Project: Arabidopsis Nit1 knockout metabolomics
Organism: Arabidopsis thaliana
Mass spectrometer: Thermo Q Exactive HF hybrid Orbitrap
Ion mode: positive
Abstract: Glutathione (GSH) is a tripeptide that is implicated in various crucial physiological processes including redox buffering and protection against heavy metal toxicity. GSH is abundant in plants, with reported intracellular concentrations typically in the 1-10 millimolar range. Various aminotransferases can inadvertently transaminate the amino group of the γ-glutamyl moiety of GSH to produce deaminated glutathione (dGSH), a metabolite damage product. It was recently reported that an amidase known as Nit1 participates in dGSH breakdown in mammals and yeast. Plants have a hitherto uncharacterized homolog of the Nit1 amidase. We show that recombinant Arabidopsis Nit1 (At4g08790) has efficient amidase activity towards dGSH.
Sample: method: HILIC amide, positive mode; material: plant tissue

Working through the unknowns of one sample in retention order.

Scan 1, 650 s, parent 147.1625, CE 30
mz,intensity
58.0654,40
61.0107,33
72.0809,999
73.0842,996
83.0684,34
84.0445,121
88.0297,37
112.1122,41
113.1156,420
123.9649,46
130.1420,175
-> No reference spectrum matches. No formula scored well. The spectrum may be mixed.

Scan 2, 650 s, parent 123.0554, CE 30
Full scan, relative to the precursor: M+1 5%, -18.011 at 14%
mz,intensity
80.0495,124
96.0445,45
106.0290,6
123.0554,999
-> [M+H]+ of C6H6N2O, probably Nicotinamide, NC(=O)c1cccnc1.
Peak formulas, by exact mass: 80.0495 = C5H6N+ (loss of HNCO) | 96.0445 = C5H6NO+ (loss of HCN) | 106.0290 = C6H4NO+ (loss of NH3) | 123.0554 = C6H7N2O+ precursor
Structure candidates for C6H6N2O [M+H]+, most likely first: Nicotinamide, NC(=O)c1cccnc1 0.75 | not listed 0.25

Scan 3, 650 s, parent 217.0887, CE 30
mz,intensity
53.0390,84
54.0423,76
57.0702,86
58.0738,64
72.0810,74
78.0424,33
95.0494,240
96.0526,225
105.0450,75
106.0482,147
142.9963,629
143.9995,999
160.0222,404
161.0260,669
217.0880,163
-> Reads as magnesium adduct ion (MgC4H16N3O4Na+).

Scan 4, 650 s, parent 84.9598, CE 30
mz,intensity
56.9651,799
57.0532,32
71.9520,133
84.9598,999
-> Likely inorganic or metal-containing ion.

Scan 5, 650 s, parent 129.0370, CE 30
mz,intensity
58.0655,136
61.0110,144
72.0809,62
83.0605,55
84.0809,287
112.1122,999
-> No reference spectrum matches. No formula scored well. By mass alone: 83.0605 C4H7N2+. The spectrum may be mixed.

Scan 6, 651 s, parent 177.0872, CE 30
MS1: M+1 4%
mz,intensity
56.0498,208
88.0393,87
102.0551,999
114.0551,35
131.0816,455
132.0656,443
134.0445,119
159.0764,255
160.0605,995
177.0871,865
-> [M+H]+ of C6H12N2O4, probably 2-[2-aminoethyl(carboxymethyl)amino]acetic acid, NCCN(CC(=O)O)CC(=O)O. Likely class: Carboxylic acids and derivatives.
Peak formulas, by exact mass: 56.0498 = C3H6N+ (loss of C3H7NO4) | 88.0393 = C3H6NO2+ (loss of C3H7NO2) | 102.0551 = C4H8NO2+ (loss of C2H5NO2) | 131.0816 = C5H11N2O2+ (loss of CH2O2) | 132.0656 = C5H10NO3+ (loss of CH3NO) | 134.0445 = C4H8NO4+ (loss of C2H5N) | 159.0764 = C6H11N2O3+ (loss of H2O) | 160.0605 = C6H10NO4+ (loss of NH3) | 177.0871 = C6H13N2O4+ precursor
Structure candidates for C6H12N2O4 [M+H]+, most likely first: 2-[2-aminoethyl(carboxymethyl)amino]acetic acid, NCCN(CC(=O)O)CC(=O)O 0.71 | Ethylenediaminediacetic acid, O=C(O)CNCCNCC(=O)O 0.04 | not listed 0.25

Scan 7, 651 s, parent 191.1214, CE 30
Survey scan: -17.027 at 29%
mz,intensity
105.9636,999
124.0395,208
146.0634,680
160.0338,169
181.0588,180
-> Likely inorganic or metal-containing ion. A better scan would help confirm this.

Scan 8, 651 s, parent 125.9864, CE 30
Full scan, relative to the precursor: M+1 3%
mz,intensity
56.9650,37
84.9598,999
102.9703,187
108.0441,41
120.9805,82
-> Reads as calcium adduct ion (CaC3H4NO2+).

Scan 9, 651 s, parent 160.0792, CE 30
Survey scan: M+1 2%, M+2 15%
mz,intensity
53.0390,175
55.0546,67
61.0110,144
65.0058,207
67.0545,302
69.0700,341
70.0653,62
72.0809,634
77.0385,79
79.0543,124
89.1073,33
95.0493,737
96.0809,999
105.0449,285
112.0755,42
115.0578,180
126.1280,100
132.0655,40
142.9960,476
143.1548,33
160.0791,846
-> Tentatively 6-methylsulfinylhexanenitrile, C[S+]([O-])CCCCCC#N (C7H13NOS, [M+H]+).
Peak formulas, by exact mass: 53.0390 = C4H5+ (loss of C3H9NOS) | 55.0546 = C4H7+ (loss of C3H7NOS) | 61.0110 = C2H5S+ (loss of C5H9NO) | 65.0058 = CH5OS+ (loss of C6H9N) | 67.0545 = C5H7+ (loss of C2H7NOS) | 69.0700 = C5H9+ (loss of C2H5NOS) | 70.0653 = C4H8N+ (loss of C3H6OS) | 72.0809 = C4H10N+ (loss of C3H4OS) | 77.0385 = C6H5+ (loss of CH9NOS) | 79.0543 = C6H7+ (loss of CH7NOS) | 95.0493 = C6H7O+ (loss of CH7NS) | 96.0809 = C6H10N+ (loss of CH4OS) | 112.0755 = C6H10NO+ (loss of CH4S) | 115.0578 = C6H11S+ (loss of CH3NO) | 160.0791 = C7H14NOS+ precursor
Structure candidates for C7H13NOS [M+H]+, most likely first: 6-methylsulfinylhexanenitrile, C[S+]([O-])CCCCCC#N 0.50 | 6-(methylthio)hexanenitrile oxide, CSCCCCCC#[N+][O-] 0.07 | not listed 0.43

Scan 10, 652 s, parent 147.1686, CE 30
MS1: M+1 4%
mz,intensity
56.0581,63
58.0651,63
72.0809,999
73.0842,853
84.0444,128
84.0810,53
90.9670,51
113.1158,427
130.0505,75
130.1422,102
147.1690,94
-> Composition C7H20N3+; not identified further. The selected precursor is its M+1 isotope peak.

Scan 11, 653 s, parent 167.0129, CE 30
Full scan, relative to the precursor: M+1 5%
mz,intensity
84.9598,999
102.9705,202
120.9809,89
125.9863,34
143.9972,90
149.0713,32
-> Likely inorganic or metal-containing ion.

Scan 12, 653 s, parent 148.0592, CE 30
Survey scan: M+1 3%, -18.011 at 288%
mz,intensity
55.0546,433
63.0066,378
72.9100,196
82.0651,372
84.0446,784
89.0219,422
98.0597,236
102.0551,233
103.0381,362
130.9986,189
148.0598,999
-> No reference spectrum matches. No formula scored well. Precursor loses CH3NO to 103.0381. By mass alone: 102.0551 C4H8NO2+, 98.0597 C5H8NO+, 84.0446 C4H6NO+, 82.0651 C5H8N+.

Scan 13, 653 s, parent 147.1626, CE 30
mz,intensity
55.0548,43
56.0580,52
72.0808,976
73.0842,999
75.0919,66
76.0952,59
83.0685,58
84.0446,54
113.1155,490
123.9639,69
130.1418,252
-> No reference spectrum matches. No formula scored well. By mass alone: 75.0919 C3H11N2+. The spectrum may be mixed.

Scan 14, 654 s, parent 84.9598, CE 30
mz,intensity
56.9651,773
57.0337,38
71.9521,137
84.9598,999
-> Likely inorganic or metal-containing ion. A better scan would help confirm this.

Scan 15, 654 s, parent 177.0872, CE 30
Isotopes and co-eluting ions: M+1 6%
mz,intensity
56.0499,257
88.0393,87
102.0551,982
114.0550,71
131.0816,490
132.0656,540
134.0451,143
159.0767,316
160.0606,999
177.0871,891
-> [M+H]+ of C6H12N2O4, probably 2-[2-aminoethyl(carboxymethyl)amino]acetic acid, NCCN(CC(=O)O)CC(=O)O. Likely class: Carboxylic acids and derivatives.
Peak formulas, by exact mass: 56.0499 = C3H6N+ (loss of C3H7NO4) | 88.0393 = C3H6NO2+ (loss of C3H7NO2) | 102.0551 = C4H8NO2+ (loss of C2H5NO2) | 114.0550 = C5H8NO2+ (loss of CH5NO2) | 131.0816 = C5H11N2O2+ (loss of CH2O2) | 132.0656 = C5H10NO3+ (loss of CH3NO) | 134.0451 = C4H8NO4+ (loss of C2H5N) | 159.0767 = C6H11N2O3+ (loss of H2O) | 160.0606 = C6H10NO4+ (loss of NH3) | 177.0871 = C6H13N2O4+ precursor
Structure candidates for C6H12N2O4 [M+H]+, most likely first: 2-[2-aminoethyl(carboxymethyl)amino]acetic acid, NCCN(CC(=O)O)CC(=O)O 0.71 | Ethylenediaminediacetic acid, O=C(O)CNCCNCC(=O)O 0.04 | not listed 0.25

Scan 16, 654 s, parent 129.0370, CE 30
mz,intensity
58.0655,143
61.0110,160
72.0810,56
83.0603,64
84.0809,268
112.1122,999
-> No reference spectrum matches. No formula scored well. By mass alone: 83.0603 C4H7N2+. The spectrum may be mixed.

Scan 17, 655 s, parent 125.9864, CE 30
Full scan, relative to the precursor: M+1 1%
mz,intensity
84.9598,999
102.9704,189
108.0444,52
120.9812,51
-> Reads as calcium adduct ion (CaC3H4NO2+).

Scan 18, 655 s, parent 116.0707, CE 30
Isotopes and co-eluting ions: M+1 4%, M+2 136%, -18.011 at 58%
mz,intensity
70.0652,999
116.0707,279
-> Likely formula C5H9NO2 ([M+H]+, ion C5H10NO2+). Likely class: Carboxylic acids and derivatives. A better scan would help confirm this.
Peak formulas, by exact mass: 70.0652 = C4H8N+ (loss of CH2O2) | 116.0707 = C5H10NO2+ precursor
Structure candidates for C5H9NO2 [M+H]+, most likely first: Proline, O=C(O)C1CCCN1 0.32 | not listed 0.68

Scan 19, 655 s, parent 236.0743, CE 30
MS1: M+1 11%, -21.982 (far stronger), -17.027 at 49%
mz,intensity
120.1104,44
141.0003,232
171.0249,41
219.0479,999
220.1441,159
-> Best ion formula, uncertain: C12H14NO2S+.
Peak formulas, by exact mass: 141.0003 = C6H5O2S+ (loss of C6H9N) | 219.0479 = C12H11O2S+ (loss of NH3)
